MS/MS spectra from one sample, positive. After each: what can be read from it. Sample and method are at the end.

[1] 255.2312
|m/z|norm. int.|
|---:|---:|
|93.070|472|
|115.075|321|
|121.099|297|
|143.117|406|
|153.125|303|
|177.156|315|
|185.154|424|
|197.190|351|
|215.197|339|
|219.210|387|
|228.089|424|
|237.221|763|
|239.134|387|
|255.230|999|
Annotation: A weak lead: FA 16:1, C16H30O2, [M+H]+. RT = 4.8 min

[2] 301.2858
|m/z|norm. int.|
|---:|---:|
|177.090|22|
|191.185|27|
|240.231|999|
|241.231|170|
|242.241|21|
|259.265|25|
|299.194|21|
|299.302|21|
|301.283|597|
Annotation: C17H37N2O2+; most likely C17H36N2O2 as [M+H]+. No structure assigned. This scan alone may not settle the call. (p = 0.89). RT = 4.9 min.
Annotated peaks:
  301.283 C17H37N2O2+ (precursor)
  240.231 C15H30NO+ (loss of C2H7NO)
Candidates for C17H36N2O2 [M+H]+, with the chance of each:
  lauramidopropyl dimethylamine oxide, CCCCCCCCCCCC(=O)NCCC[N+](C)(C)[O-] 0.45
  not listed 0.55

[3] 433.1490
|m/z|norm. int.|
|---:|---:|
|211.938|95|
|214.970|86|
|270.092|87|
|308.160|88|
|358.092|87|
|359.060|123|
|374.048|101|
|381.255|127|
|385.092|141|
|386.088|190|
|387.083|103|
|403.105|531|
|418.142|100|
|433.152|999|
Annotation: Composition C22H25O9+; not identified further. This scan alone may not settle the call. RT = 4.9 min

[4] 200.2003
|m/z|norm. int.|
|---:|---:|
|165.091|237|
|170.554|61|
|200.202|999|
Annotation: Composition C12H26NO+; not identified further. This scan alone may not settle the call. RT = 4.9 min

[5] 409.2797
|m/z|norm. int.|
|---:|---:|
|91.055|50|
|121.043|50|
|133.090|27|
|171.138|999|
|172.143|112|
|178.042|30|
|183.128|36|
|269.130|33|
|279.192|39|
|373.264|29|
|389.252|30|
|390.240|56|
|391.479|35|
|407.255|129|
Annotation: C20H41O8+; most likely C20H40O8 as [M+H]+. No structure assigned. Class: Fatty Acyls. This scan alone may not settle the call. (p = 0.93). RT = 4.9 min.
Annotated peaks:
  171.138 C10H19O2+
  91.055 C7H7+
Candidates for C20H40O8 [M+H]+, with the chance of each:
  CCCCCCCC(=O)OCCOCCOCCOCCOCCOCCO 0.42
  not listed 0.58

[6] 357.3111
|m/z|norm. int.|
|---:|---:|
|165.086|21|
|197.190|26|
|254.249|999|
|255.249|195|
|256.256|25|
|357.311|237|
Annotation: [M+H]+ of C20H40N2O3; a weak lead is carboxymethyl-dimethyl-[3-(tridecanoylamino)propyl]azanium, CCCCCCCCCCCCC(=O)NCCC[N+](C)(C)CC(=O)[O-] or something close to it. (p = 0.50). RT = 5.0 min.
Annotated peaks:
  357.311 C20H41N2O3+ (precursor)
  254.249 C16H32NO+
Candidates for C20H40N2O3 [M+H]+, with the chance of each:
  carboxymethyl-dimethyl-[3-(tridecanoylamino)propyl]azanium, CCCCCCCCCCCCC(=O)NCCC[N+](C)(C)CC(=O)[O-] 0.50
  not listed 0.50

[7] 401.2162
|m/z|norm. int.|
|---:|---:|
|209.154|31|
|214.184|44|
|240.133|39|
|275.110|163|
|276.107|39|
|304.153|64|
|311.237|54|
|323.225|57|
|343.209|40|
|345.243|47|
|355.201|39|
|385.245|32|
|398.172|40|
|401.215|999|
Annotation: Composition C18H34NaO8+; not identified further. This scan alone may not settle the call. RT = 5.0 min

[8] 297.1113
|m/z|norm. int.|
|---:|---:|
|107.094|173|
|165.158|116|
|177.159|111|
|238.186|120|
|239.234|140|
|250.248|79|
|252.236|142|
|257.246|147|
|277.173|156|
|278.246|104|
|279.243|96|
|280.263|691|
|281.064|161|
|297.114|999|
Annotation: Tentative composition C18H17O4+. Another ion of the same compound would help confirm this. Much of the strong signal is not assigned to this ion. RT = 5.0 min

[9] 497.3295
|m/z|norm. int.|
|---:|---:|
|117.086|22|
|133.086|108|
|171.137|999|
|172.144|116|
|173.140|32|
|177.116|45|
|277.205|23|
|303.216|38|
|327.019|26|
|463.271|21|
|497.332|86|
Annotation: C24H49O10+; most likely C24H48O10 as [M+H]+. No structure assigned. (p = 0.80). RT = 5.0 min.
Annotated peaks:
  497.332 C24H49O10+ (precursor)
  171.137 C10H19O2+
  133.086 C6H13O3+
Candidates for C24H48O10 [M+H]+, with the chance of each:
  CCCCCCCC(=O)OCCOCCOCCOCCOCCOCCOCCOCCO 0.45
  CCCCC(CC)C(=O)OCCOCCOCCOCCOCCOCCOCCOCCO 0.08
  not listed 0.47

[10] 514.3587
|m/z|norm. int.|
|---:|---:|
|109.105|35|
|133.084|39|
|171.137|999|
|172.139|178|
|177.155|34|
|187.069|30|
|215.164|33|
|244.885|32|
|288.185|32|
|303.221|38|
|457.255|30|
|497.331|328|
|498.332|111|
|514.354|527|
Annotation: Tentative composition C24H52NO10+. Another ion of the same compound would help confirm this. (p = 0.77). RT = 5.0 min.
Annotated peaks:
  514.354 C24H52NO10+ (precursor)
  497.331 C24H49O10+ (loss of NH3)
  171.137 C10H19O2+

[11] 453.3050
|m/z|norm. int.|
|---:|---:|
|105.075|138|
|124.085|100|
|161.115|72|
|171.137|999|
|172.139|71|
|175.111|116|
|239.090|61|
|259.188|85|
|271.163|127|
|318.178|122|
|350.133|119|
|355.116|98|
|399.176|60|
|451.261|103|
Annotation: C22H45O9+; most likely C22H44O9 as [M+H]+. No structure assigned. This scan alone may not settle the call. (p = 0.92). RT = 5.0 min.
Annotated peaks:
  259.188 C14H27O4+
  239.090 C12H15O5+
  175.111 C12H15O+
  171.137 C10H19O2+
Candidates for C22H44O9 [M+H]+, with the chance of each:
  CCCCCCCC(=O)OCCOCCOCCOCCOCCOCCOCCO 0.32
  CCCCC(CC)C(=O)OCCOCCOCCOCCOCCOCCOCCO 0.19
  not listed 0.49

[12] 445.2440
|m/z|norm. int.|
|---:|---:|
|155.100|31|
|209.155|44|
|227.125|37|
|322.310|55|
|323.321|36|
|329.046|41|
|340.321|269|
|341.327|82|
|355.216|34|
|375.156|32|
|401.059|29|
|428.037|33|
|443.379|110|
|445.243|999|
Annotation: Tentative composition C20H38NaO9+. This scan alone may not settle the call. RT = 5.0 min

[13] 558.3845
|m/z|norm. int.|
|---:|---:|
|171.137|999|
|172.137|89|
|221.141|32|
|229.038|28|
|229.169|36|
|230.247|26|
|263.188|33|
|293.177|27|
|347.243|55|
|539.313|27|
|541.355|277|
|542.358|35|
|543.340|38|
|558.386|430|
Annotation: Tentatively CCCCCCCC(=O)OCCOCCOCCOCCOCCOCCOCCOCCOCCO (C26H52O11, [M+NH4]+). This scan alone may not settle the call. (p = 0.70). RT = 5.0 min.
Annotated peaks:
  558.386 C26H56NO11+ (precursor)
  541.355 C26H53O11+ (loss of NH3)
  171.137 C10H19O2+
Candidates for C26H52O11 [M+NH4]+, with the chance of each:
  CCCCCCCC(=O)OCCOCCOCCOCCOCCOCCOCCOCCOCCO 0.70
  CCCCC(CC)C(=O)OCCOCCOCCOCCOCCOCCOCCOCCOCCO 0.05
  not listed 0.25

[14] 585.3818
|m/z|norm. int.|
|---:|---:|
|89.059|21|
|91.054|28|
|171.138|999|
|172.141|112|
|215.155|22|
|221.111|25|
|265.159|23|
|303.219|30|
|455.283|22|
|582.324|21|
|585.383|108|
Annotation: Tentatively CCCCCCCC(=O)OCCOCCOCCOCCOCCOCCOCCOCCOCCOCCO (C28H56O12, [M+H]+). (p = 0.52). RT = 5.0 min.
Annotated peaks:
  585.383 C28H57O12+ (precursor)
  171.138 C10H19O2+
Candidates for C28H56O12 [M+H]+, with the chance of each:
  CCCCCCCC(=O)OCCOCCOCCOCCOCCOCCOCCOCCOCCOCCO 0.52
  CCCCC(CC)C(=O)OCCOCCOCCOCCOCCOCCOCCOCCOCCOCCO 0.11
  not listed 0.37

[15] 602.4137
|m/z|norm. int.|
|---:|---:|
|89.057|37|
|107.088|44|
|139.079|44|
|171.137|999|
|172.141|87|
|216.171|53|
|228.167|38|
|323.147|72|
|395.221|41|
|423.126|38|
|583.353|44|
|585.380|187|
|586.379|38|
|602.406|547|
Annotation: Tentative composition C28H60NO12+. Another ion of the same compound would help confirm this. (p = 0.62). RT = 5.0 min.
Annotated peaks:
  602.406 C28H60NO12+ (precursor)
  585.380 C28H57O12+ (loss of NH3)
  323.147 C17H23O6+
  171.137 C10H19O2+

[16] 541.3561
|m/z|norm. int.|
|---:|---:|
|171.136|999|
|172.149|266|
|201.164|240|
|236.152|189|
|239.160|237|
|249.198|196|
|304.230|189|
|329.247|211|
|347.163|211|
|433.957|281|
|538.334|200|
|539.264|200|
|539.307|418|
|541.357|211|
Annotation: Composition C26H53O11+; not identified further. This scan alone may not settle the call. Much of the strong signal is not assigned to this ion. RT = 5.0 min

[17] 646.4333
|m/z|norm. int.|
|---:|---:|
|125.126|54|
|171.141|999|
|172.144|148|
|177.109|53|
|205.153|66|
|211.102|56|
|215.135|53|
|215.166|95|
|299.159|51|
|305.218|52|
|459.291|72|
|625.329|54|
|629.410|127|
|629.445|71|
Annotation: Composition C30H64NO13+; not identified further. This scan alone may not settle the call. RT = 5.0 min

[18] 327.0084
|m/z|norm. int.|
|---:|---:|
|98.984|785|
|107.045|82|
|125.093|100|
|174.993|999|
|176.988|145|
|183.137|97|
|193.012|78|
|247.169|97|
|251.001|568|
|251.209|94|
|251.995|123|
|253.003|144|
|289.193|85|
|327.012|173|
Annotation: Composition C9H19Cl3O4P+; not identified further. This scan alone may not settle the call. RT = 5.0 min

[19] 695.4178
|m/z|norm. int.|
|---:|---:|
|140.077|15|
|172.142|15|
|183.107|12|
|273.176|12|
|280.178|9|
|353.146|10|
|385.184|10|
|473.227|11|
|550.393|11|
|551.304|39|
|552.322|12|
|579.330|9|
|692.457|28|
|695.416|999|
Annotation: Composition C32H64NaO14+; not identified further. Another ion of the same compound would help confirm this. RT = 5.0 min

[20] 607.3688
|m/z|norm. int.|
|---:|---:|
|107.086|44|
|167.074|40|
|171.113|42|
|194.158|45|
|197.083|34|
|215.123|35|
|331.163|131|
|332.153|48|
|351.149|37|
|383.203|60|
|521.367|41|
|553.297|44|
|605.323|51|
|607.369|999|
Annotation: Composition C28H56NaO12+; not identified further. Another ion of the same compound would help confirm this. RT = 5.0 min

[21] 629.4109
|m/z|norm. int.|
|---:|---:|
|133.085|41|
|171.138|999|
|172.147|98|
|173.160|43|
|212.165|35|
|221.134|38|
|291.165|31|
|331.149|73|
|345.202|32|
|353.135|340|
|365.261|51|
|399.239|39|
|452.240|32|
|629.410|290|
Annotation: C30H61O13+; most likely C30H60O13 as [M+H]+. No structure assigned. This scan alone may not settle the call. (p = 0.70). RT = 5.0 min.
Annotated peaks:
  629.410 C30H61O13+ (precursor)
  171.138 C10H19O2+
  133.085 C6H13O3+
Candidates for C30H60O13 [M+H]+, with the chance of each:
  CCCCC(CC)C(=O)OCCOCCOCCOCCOCCOCCOCCOCCOCCOCCOCCO 0.06
  CCCCCCCC(=O)OCCOCCOCCOCCOCCOCCOCCOCCOCCOCCOCCO 0.05
  not listed 0.89

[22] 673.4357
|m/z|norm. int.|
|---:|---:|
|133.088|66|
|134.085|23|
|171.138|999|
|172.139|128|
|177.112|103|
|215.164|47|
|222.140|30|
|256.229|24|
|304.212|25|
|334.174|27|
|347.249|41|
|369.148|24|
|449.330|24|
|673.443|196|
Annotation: Tentative composition C32H65O14+. This scan alone may not settle the call. (p = 0.77). RT = 5.0 min.
Annotated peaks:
  673.443 C32H65O14+ (precursor)
  215.164 C12H23O3+
  177.112 C8H17O4+
  171.138 C10H19O2+

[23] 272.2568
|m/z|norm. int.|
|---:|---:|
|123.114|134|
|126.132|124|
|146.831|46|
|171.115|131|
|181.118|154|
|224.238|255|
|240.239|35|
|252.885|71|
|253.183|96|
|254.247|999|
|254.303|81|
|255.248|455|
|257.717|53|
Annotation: C16H34NO2+; most likely C16H33NO2 as [M+H]+. No structure assigned. This scan alone may not settle the call. (p = 0.91). RT = 5.1 min.
Annotated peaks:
  254.247 C16H32NO+ (loss of H2O)
  224.238 C15H30N+ (loss of CH4O2)

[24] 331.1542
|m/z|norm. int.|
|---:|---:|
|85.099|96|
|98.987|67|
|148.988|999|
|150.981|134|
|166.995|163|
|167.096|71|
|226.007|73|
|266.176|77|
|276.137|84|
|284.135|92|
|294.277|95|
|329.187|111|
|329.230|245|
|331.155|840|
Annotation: [M+Na]+ of C14H28O5S; a weak lead is 2-dodecanoyloxyethanesulfonic acid, CCCCCCCCCCCC(=O)OCCS(=O)(=O)O or something close to it. This scan alone may not settle the call. (p = 0.64). RT = 5.1 min.
Annotated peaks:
  331.155 C14H28NaO5S+ (precursor)
  148.988 C2H6NaO4S+
  98.987 C2H4NaOS+
Candidates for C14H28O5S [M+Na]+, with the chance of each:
  2-dodecanoyloxyethanesulfonic acid, CCCCCCCCCCCC(=O)OCCS(=O)(=O)O 0.64
  not listed 0.36

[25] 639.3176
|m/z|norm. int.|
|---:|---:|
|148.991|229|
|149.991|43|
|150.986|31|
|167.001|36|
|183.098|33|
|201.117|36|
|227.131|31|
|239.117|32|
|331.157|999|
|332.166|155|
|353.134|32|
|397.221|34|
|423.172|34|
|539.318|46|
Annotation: Composition C28H56NaO10S2+; not identified further. This scan alone may not settle the call. (p = 0.92). RT = 5.1 min.
Annotated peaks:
  148.991 C4H5O4S+

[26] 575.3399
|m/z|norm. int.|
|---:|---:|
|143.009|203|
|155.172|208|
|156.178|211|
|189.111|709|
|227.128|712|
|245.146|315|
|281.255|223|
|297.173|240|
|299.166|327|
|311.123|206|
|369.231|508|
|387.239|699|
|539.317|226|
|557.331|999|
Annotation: Composition C29H51O11+; not identified further. This scan alone may not settle the call. RT = 5.2 min

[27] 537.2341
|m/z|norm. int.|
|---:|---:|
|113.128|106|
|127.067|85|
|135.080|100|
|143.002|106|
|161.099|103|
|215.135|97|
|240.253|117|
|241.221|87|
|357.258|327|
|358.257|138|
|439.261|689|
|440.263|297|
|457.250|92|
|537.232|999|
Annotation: Tentative composition C22H42NaO11S+. This scan alone may not settle the call. RT = 5.2 min

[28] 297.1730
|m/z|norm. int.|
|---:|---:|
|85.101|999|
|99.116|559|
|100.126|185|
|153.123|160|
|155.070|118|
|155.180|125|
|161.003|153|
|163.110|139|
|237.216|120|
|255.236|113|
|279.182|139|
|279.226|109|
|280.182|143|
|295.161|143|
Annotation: By mass alone: 155.180 C11H23+, 99.116 C7H15+, 85.101 C6H13+. RT = 5.2 min

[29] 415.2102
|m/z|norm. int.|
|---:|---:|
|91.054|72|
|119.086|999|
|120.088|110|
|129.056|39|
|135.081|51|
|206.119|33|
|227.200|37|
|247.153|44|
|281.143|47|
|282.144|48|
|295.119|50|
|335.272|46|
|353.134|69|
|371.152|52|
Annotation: C24H31O6+; most likely C24H30O6 as [M+H]+. No structure assigned. (p = 0.82). RT = 5.2 min.
Annotated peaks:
  295.119 C15H19O6+
  247.153 C12H23O5+
  135.081 C9H11O+
  119.086 C9H11+
  91.054 C7H7+

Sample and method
Organism: Homo sapiens
Acquired on: maXis
Preparation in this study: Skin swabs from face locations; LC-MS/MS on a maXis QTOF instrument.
Time: day 14, 24 hours after use
Material: facial skin swab
Treatment: Colgate facial cleanser
Data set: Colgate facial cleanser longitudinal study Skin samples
